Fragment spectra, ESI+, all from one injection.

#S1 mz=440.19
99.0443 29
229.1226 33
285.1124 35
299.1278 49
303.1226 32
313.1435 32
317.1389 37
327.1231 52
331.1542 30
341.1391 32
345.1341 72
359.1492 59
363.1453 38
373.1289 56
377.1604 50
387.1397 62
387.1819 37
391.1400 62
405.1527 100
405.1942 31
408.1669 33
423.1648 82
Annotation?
Low-mass fragments fit 99.0443 C5H7O2+. No formula scored well. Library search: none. Retention time: 340 s.

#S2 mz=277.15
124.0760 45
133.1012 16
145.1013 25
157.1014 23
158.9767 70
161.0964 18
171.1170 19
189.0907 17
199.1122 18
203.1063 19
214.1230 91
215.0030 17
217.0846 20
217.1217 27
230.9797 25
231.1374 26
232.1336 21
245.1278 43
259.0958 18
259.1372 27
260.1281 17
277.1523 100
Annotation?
No formula scored well. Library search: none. Retention time: 342 s.

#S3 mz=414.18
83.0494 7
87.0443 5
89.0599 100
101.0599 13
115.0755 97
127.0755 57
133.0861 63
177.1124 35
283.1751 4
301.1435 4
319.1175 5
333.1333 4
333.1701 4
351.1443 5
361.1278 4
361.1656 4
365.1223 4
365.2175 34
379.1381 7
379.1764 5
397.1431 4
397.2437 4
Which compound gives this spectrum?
Low-mass fragments fit 133.0861 C6H13O3+, 127.0755 C7H11O2+, 115.0755 C6H11O2+, 101.0599 C5H9O2+, 89.0599 C4H9O2+, 83.0494 C5H7O+. Commonly read as 133.0861 (polyethylene glycol unit), 89.0599 (polyethylene glycol unit), though other structures fit. No formula scored well. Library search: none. Retention time: 343 s.

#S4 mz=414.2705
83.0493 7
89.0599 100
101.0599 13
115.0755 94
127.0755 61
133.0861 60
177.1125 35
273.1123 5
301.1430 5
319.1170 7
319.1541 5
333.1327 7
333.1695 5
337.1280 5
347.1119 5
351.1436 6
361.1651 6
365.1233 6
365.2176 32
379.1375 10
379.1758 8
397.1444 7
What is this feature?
Low-mass fragments fit 133.0861 C6H13O3+, 127.0755 C7H11O2+, 115.0755 C6H11O2+, 101.0599 C5H9O2+, 89.0599 C4H9O2+, 83.0493 C5H7O+. Commonly read as 133.0861 (polyethylene glycol unit), 89.0599 (polyethylene glycol unit), though other structures fit. No formula scored well. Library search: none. Retention time: 343 s.

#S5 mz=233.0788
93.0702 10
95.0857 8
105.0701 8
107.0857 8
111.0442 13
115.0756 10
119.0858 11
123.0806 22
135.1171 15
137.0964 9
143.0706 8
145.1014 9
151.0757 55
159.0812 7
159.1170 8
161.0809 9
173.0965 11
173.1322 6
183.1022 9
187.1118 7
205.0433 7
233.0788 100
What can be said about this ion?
Low-mass fragments fit 161.0809 C7H13O4+, 151.0757 C9H11O2+, 143.0706 C7H11O3+, 137.0964 C9H13O+, 123.0806 C8H11O+, 119.0858 C9H11+, 115.0756 C6H11O2+, 111.0442 C6H7O2+, 107.0857 C8H11+, 105.0701 C8H9+, 95.0857 C7H11+, 93.0702 C7H9+. No formula scored well. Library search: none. Retention time: 344 s.

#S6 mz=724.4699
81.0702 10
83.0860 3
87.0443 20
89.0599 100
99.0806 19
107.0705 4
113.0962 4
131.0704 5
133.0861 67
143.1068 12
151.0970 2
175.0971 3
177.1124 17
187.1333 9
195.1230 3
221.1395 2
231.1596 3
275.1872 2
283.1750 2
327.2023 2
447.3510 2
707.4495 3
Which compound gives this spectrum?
Low-mass fragments fit 143.1068 C8H15O2+, 133.0861 C6H13O3+, 131.0704 C6H11O3+, 99.0806 C6H11O+, 89.0599 C4H9O2+, 87.0443 C4H7O2+, 81.0702 C6H9+. Commonly read as 133.0861 (polyethylene glycol unit), 89.0599 (polyethylene glycol unit), though other structures fit. No formula scored well. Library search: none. Retention time: 344 s.

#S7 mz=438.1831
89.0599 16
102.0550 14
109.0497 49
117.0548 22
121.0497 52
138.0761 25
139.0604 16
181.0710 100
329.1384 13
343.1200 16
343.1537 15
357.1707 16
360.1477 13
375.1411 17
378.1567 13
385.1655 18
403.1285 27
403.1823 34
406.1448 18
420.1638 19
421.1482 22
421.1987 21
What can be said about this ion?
Low-mass fragments fit 121.0497 C4H9O4+, 117.0548 C5H9O3+, 109.0497 C3H9O4+, 102.0550 C4H8NO2+, 89.0599 C4H9O2+. Commonly read as 89.0599 (polyethylene glycol unit), though other structures fit. No formula scored well. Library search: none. Retention time: 345 s.

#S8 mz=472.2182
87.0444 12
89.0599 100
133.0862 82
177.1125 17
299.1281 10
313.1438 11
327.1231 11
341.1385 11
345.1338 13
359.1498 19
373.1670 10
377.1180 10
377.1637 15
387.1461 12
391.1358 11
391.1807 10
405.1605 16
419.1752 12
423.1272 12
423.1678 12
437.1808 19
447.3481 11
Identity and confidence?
Low-mass fragments fit 133.0862 C6H13O3+, 89.0599 C4H9O2+, 87.0444 C4H7O2+. Commonly read as 133.0862 (polyethylene glycol unit), 89.0599 (polyethylene glycol unit), though other structures fit. No formula scored well. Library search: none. Retention time: 347 s.

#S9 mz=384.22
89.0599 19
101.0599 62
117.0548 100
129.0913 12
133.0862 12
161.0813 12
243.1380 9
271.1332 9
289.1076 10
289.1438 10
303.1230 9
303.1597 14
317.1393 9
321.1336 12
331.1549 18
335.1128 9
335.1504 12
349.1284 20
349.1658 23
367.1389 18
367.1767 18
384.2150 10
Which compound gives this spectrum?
Low-mass fragments fit 161.0813 C7H13O4+, 133.0862 C6H13O3+, 129.0913 C7H13O2+, 117.0548 C5H9O3+, 101.0599 C5H9O2+, 89.0599 C4H9O2+. Commonly read as 89.0599 (polyethylene glycol unit), though other structures fit. No formula scored well. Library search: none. Retention time: 348 s.

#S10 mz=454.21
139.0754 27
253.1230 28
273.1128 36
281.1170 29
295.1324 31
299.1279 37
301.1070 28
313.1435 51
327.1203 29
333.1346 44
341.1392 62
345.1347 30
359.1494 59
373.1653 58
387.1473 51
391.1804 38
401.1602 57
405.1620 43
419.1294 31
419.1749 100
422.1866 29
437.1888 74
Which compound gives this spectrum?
No formula scored well. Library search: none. Retention time: 350 s.

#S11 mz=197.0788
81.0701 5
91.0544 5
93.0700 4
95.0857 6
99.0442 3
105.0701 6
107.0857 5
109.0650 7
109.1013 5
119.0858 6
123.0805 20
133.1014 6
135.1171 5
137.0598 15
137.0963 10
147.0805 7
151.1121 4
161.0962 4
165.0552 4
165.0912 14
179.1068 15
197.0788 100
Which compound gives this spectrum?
Low-mass fragments fit 99.0442 C5H7O2+, 95.0857 C7H11+, 81.0701 C6H9+. No formula scored well. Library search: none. Retention time: 351 s.

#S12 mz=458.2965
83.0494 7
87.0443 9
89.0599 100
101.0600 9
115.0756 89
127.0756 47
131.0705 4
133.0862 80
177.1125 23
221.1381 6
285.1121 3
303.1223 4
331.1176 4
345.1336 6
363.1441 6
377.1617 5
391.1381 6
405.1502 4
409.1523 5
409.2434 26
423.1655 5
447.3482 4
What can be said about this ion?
Low-mass fragments fit 133.0862 C6H13O3+, 127.0756 C7H11O2+, 115.0756 C6H11O2+, 101.0600 C5H9O2+, 89.0599 C4H9O2+, 87.0443 C4H7O2+, 83.0494 C5H7O+. Commonly read as 133.0862 (polyethylene glycol unit), 89.0599 (polyethylene glycol unit), though other structures fit. No formula scored well. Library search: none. Retention time: 353 s.

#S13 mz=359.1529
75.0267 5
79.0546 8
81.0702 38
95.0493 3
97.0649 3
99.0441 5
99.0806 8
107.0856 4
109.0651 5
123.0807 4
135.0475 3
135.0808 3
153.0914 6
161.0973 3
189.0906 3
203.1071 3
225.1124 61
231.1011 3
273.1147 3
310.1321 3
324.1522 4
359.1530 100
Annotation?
Low-mass fragments fit 153.0914 C9H13O2+, 123.0807 C8H11O+, 109.0651 C7H9O+, 107.0856 C8H11+, 99.0806 C6H11O+, 99.0441 C5H7O2+, 95.0493 C6H7O+, 81.0702 C6H9+, 79.0546 C6H7+. No formula scored well. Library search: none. Retention time: 353 s.

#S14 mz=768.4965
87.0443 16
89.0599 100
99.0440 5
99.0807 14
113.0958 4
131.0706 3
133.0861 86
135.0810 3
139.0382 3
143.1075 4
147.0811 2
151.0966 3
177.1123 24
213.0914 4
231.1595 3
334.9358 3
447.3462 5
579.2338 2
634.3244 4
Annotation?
Low-mass fragments fit 133.0861 C6H13O3+, 99.0807 C6H11O+, 89.0599 C4H9O2+, 87.0443 C4H7O2+. Commonly read as 133.0861 (polyethylene glycol unit), 89.0599 (polyethylene glycol unit), though other structures fit. No formula scored well. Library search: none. Retention time: 354 s.

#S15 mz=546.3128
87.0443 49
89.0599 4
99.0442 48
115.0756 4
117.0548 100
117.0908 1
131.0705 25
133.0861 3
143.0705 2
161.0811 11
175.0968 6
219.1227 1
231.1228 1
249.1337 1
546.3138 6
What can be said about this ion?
Low-mass fragments fit 161.0811 C7H13O4+, 131.0705 C6H11O3+, 117.0548 C5H9O3+, 99.0442 C5H7O2+, 87.0443 C4H7O2+. No formula scored well. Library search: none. Retention time: 355 s.

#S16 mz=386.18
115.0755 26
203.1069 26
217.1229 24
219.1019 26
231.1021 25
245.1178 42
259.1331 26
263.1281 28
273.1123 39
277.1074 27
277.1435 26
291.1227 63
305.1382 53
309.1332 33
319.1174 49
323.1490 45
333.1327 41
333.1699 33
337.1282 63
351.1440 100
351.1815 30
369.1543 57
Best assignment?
Low-mass fragments fit 115.0755 C6H11O2+. No formula scored well. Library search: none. Retention time: 355 s.

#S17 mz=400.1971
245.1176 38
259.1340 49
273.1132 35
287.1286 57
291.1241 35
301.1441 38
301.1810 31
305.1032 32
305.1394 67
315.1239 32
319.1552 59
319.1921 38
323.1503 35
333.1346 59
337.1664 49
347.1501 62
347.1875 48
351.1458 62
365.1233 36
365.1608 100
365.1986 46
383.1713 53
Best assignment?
No formula scored well. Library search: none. Retention time: 356 s.

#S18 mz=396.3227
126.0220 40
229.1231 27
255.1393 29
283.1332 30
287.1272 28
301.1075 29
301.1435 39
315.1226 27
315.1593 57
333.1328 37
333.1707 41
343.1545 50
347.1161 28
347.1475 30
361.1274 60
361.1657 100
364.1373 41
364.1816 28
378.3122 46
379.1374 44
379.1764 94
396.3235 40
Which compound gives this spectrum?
No formula scored well. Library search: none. Retention time: 357 s.

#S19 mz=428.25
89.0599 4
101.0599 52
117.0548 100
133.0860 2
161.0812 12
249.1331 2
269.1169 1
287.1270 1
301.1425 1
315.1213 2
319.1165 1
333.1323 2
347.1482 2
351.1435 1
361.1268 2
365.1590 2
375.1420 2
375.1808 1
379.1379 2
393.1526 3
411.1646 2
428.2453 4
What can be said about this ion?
Low-mass fragments fit 161.0812 C7H13O4+, 117.0548 C5H9O3+, 101.0599 C5H9O2+. No formula scored well. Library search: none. Retention time: 357 s.

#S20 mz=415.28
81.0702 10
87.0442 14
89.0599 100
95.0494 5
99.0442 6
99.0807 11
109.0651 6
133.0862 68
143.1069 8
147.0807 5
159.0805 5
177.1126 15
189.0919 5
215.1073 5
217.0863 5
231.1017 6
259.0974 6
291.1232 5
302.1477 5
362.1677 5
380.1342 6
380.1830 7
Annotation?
Low-mass fragments fit 143.1069 C8H15O2+, 133.0862 C6H13O3+, 109.0651 C7H9O+, 99.0807 C6H11O+, 99.0442 C5H7O2+, 89.0599 C4H9O2+, 87.0442 C4H7O2+, 81.0702 C6H9+. Commonly read as 133.0862 (polyethylene glycol unit), 89.0599 (polyethylene glycol unit), though other structures fit. No formula scored well. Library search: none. Retention time: 358 s.

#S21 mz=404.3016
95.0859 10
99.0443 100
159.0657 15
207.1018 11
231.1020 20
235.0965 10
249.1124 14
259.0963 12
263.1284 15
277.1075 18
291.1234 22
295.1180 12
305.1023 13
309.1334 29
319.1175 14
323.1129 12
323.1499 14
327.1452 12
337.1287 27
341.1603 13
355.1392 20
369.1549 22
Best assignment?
Low-mass fragments fit 159.0657 C7H11O4+, 99.0443 C5H7O2+, 95.0859 C7H11+. No formula scored well. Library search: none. Retention time: 358 s.

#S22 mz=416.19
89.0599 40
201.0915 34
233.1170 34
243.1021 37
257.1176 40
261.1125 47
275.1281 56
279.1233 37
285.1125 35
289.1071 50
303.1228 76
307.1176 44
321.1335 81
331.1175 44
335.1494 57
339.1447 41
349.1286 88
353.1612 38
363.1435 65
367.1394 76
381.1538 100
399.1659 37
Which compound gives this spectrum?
Low-mass fragments fit 89.0599 C4H9O2+. Commonly read as 89.0599 (polyethylene glycol unit), though other structures fit. No formula scored well. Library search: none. Retention time: 358 s.

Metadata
Source given for the study: environmental samples
MS platform: Q Exactive
Study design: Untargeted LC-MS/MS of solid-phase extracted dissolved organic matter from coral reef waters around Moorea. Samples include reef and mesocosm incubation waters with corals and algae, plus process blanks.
Extract: solid-phase extraction (PPL)
Material: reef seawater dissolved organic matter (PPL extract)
Setting: coral reef, Moorea
Data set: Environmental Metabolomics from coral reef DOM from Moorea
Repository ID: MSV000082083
